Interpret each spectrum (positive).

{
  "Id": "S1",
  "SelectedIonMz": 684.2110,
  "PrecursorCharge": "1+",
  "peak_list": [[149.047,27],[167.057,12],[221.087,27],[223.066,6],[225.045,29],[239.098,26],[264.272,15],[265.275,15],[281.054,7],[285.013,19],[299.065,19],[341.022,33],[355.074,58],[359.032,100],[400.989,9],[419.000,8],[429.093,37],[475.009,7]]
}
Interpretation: Likely siloxane background ion. Confidence 0.95. Retention 3711 s.

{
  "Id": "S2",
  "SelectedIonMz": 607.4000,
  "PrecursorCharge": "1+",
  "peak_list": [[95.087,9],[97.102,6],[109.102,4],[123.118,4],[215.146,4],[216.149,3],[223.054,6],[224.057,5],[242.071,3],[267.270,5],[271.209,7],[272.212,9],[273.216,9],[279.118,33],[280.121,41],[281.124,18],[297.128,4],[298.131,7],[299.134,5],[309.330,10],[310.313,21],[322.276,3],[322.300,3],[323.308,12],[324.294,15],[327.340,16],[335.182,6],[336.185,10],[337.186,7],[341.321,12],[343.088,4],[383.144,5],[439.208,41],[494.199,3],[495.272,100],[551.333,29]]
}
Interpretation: Low-mass fragments fit 97.102 C7H13+, 95.087 C7H11+. Retention 3739 s.

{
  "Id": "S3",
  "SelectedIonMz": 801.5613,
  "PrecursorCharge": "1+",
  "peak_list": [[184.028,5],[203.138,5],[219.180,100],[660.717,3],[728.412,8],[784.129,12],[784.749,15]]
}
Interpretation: Tentative composition C48H73N4O6+. Retention 3743 s.

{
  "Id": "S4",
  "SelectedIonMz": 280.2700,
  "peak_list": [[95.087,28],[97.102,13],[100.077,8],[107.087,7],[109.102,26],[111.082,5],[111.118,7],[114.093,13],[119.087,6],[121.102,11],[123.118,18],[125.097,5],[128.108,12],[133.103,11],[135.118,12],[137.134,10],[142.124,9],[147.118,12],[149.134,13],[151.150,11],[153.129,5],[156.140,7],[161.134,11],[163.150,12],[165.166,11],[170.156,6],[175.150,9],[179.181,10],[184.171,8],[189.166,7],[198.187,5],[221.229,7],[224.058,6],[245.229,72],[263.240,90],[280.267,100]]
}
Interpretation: Unknown. Retention 3779 s.

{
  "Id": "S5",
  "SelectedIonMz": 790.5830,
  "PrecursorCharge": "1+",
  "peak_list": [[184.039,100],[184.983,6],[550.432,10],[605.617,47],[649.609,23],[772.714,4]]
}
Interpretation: Tentatively the lipid PC O-38:7 (C46H80NO7P, [M+H]+). Confidence 0.69. Retention 3790 s.
Peak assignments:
184.039 C4H11NO5P+

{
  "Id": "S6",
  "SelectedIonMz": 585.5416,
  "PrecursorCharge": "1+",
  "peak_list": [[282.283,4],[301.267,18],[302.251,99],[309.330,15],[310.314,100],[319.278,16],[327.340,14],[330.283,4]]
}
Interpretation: Ion C38H69N2O2+, likely [M+H]+ of C38H68N2O2; structure open. Confidence 0.88. Retention 3798 s.
Peak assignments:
327.340 C20H43N2O+
319.278 C20H35N2O+
310.314 C20H40NO+
309.330 C20H41N2+
302.251 C20H32NO+
301.267 C20H33N2+
282.283 C18H36NO+

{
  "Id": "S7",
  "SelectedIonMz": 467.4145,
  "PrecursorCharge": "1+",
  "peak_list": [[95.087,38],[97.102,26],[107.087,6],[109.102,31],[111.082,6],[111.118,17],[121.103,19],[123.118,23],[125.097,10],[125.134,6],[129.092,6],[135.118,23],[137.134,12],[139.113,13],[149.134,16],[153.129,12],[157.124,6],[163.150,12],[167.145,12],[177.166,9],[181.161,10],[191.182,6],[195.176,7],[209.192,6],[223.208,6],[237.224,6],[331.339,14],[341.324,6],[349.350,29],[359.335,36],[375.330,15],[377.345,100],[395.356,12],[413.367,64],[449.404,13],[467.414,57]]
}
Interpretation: Tentative composition C29H55O4+. Confidence 0.76. Retention 3849 s.
Peak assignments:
467.414 C29H55O4+ (precursor)
449.404 C29H53O3+ (loss of H2O)
413.367 C25H49O4+ (loss of C4H6)
395.356 C25H47O3+ (loss of C4H8O)
377.345 C25H45O2+ (loss of C4H10O2)
349.350 C24H45O+ (loss of C5H10O3)
331.339 C24H43+ (loss of C5H12O4)
237.224 C16H29O+
223.208 C15H27O+
209.192 C14H25O+
195.176 C13H23O+
191.182 C14H23+
181.161 C12H21O+
177.166 C13H21+
167.145 C11H19O+
163.150 C12H19+
157.124 C9H17O2+
153.129 C10H17O+
149.134 C11H17+
139.113 C9H15O+
137.134 C10H17+
135.118 C10H15+
129.092 C7H13O2+
125.134 C9H17+
125.097 C8H13O+
123.118 C9H15+
121.103 C9H13+
111.118 C8H15+
111.082 C7H11O+
109.102 C8H13+
107.087 C8H11+
97.102 C7H13+
95.087 C7H11+

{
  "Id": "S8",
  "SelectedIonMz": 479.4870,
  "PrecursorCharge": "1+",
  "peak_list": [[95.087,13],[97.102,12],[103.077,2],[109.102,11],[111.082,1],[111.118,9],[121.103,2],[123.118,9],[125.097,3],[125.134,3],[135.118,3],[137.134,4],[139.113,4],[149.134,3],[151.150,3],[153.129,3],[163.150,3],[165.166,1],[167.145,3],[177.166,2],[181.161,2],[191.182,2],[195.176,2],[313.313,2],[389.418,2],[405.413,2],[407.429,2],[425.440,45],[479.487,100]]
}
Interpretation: Tentative composition C32H63O2+. Confidence 0.58. Retention 3880 s.
Peak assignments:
479.487 C32H63O2+ (precursor)
425.440 C28H57O2+ (loss of C4H6)
407.429 C28H55O+ (loss of C4H8O)
405.413 C28H53O+ (loss of C4H10O)
181.161 C12H21O+
177.166 C13H21+
167.145 C11H19O+
163.150 C12H19+
153.129 C10H17O+
151.150 C11H19+
149.134 C11H17+
139.113 C9H15O+
137.134 C10H17+
135.118 C10H15+
125.134 C9H17+
125.097 C8H13O+
123.118 C9H15+
121.103 C9H13+
111.118 C8H15+
109.102 C8H13+
97.102 C7H13+
95.087 C7H11+

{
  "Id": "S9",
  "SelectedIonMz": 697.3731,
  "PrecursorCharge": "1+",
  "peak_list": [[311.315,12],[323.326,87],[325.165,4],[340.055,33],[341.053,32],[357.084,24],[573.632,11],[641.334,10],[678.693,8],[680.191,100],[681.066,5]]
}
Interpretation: Likely siloxane background ion. This scan alone may not settle the call. Confidence 0.93. Retention 3882 s.

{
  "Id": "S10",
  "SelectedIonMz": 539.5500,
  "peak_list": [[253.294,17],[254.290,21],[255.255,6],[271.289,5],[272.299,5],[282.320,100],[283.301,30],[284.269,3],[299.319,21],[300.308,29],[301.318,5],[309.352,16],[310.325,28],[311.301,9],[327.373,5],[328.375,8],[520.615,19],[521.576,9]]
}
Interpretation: Tentative composition C34H69N2O2+. What was isolated is the M+2 isotope of that ion. Confidence 0.54. Retention 3909 s.

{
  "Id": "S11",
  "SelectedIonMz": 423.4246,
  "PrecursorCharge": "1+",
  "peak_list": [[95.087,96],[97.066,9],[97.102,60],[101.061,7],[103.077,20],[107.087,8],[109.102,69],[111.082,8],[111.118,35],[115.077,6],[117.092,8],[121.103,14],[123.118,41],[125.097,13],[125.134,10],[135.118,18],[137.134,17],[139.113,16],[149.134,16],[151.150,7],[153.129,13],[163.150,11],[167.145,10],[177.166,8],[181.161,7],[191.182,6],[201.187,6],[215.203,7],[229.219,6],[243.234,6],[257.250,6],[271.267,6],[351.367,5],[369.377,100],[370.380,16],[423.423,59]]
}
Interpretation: Candidate ion formulas, none certain: C28H55O2+, score 0.50. Low-mass fragments fit 163.150 C12H19+, 151.150 C11H19+, 149.134 C11H17+, 137.134 C10H17+, 135.118 C10H15+, 125.134 C9H17+, 123.118 C9H15+, 121.103 C9H13+, 111.118 C8H15+, 109.102 C8H13+, 107.087 C8H11+, 97.102 C7H13+, 95.087 C7H11+. Retention 3913 s.

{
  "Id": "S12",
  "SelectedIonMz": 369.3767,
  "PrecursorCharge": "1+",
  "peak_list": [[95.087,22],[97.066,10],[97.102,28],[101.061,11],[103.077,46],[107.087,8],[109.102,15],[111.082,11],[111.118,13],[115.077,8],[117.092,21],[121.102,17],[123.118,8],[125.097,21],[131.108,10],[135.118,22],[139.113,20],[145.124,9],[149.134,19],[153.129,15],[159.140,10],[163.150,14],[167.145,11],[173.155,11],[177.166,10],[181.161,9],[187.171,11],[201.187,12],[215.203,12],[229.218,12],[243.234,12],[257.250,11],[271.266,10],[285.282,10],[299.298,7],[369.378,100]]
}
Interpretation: Tentative composition C24H49O2+. Likely class: Fatty Acyls. Confidence 0.89. Retention 3914 s.
Peak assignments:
369.378 C24H49O2+ (precursor)
299.298 C19H39O2+ (loss of C5H10)
285.282 C18H37O2+ (loss of C6H12)
271.266 C17H35O2+ (loss of C7H14)
257.250 C16H33O2+ (loss of C8H16)
243.234 C15H31O2+ (loss of C9H18)
229.218 C14H29O2+ (loss of C10H20)
215.203 C13H27O2+ (loss of C11H22)
201.187 C12H25O2+ (loss of C12H24)
187.171 C11H23O2+ (loss of C13H26)
181.161 C12H21O+ (loss of C12H28O)
177.166 C13H21+ (loss of C11H28O2)
173.155 C10H21O2+ (loss of C14H28)
167.145 C11H19O+
163.150 C12H19+
159.140 C9H19O2+
153.129 C10H17O+
149.134 C11H17+
145.124 C8H17O2+
139.113 C9H15O+
135.118 C10H15+
131.108 C7H15O2+
125.097 C8H13O+
123.118 C9H15+
121.102 C9H13+
117.092 C6H13O2+
115.077 C6H11O2+
111.118 C8H15+
111.082 C7H11O+
109.102 C8H13+
107.087 C8H11+
103.077 C5H11O2+
101.061 C5H9O2+
97.102 C7H13+
97.066 C6H9O+
95.087 C7H11+

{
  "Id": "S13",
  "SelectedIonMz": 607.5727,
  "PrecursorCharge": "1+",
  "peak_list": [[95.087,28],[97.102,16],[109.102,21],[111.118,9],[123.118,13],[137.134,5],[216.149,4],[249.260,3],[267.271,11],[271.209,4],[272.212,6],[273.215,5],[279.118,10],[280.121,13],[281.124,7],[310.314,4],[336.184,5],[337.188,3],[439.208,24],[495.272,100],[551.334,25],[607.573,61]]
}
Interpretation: Tentative composition C39H75O4+. Retention 3930 s.

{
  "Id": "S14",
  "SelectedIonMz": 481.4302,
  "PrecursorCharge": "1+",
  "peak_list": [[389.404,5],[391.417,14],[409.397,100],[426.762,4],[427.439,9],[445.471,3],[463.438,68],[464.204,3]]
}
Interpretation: Ion formula C30H57O4+; adduct and structure open. This scan alone may not settle the call. Some main peaks are unassigned, so the spectrum may be mixed. Retention 3932 s.

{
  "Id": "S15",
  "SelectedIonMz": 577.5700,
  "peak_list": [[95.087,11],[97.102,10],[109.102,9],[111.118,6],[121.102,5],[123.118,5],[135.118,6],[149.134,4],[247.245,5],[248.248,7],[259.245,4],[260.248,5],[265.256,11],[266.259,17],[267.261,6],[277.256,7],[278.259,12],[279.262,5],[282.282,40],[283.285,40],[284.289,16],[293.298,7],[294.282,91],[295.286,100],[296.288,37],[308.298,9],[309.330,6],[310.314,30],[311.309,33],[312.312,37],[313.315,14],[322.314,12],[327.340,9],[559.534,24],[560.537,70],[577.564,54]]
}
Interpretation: Low-mass fragments fit 135.118 C10H15+, 123.118 C9H15+, 121.102 C9H13+, 111.118 C8H15+, 109.102 C8H13+, 97.102 C7H13+, 95.087 C7H11+. Retention 3998 s.

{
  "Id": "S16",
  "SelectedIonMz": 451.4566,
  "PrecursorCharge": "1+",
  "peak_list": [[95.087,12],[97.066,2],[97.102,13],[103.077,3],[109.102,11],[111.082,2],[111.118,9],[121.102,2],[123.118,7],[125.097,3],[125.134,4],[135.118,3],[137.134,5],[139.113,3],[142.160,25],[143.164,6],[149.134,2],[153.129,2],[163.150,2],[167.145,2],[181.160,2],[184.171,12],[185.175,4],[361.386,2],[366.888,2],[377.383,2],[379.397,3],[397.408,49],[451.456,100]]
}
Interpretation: Low-mass fragments fit 142.160 C9H20N+, 137.134 C10H17+, 135.118 C10H15+, 125.134 C9H17+, 123.118 C9H15+, 111.118 C8H15+, 109.102 C8H13+, 97.102 C7H13+, 95.087 C7H11+. Retention 4002 s.

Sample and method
Source: Mus musculus
Instrument: LTQ Orbitrap Velos
Preparation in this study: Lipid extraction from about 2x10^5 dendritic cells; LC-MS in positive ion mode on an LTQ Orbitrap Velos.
Sample metadata: material: dendritic cells; time: 4 h; treatment: mock inoculum; method: lipidomics, positive mode, LTQ Orbitrap Velos
Data set: Mouse dendritic cell lipidome response to wild-type West Nile virus (WNV-NY)
Repository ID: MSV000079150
